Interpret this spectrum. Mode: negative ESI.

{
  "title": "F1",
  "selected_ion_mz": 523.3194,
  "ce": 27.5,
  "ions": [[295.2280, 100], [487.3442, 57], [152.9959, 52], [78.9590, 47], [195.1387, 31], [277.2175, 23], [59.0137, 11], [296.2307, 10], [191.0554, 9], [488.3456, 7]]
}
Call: [M+Cl]- of C30H48O5; a weak lead is Asiatic Acid, CC1CCC2(C(=O)O)CCC3(C)C(=CCC4C5(C)CC(O)C(O)C(C)(CO)C5CCC43C)C2C1C or something close to it. (p = 0.53).
Possible structures for C30H48O5 [M+Cl]- (probability): 47% Asiatic Acid, CC1CCC2(C(=O)O)CCC3(C)C(=CCC4C5(C)CC(O)C(O)C(C)(CO)C5CCC43C)C2C1C; 18% euscaphic acid, CC1CCC2(C(=O)O)CCC3(C)C(=CCC4C5(C)CC(O)C(O)C(C)(C)C5CCC43C)C2C1(C)O; 4% bayogenin, CC1(C)CCC2(C(=O)O)CCC3(C)C(=CCC4C5(C)CC(O)C(O)C(C)(CO)C5CCC43C)C2C1; 31% none of these
Assigned peaks: 487.3442 C30H47O5- loss of HCl; 295.2280 C18H31O3-; 277.2175 C18H29O2-; 195.1387 C12H19O2-; 152.9959 C4H6ClO4-; 78.9590 CClO2-; 59.0137 C2H3O2-

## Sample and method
Source given for the study: Nyssa sinensis
Instrument: Q Exactive
Data set: Reference metabolome of Nyssa sinensis, several tissues, redundant spectra removed
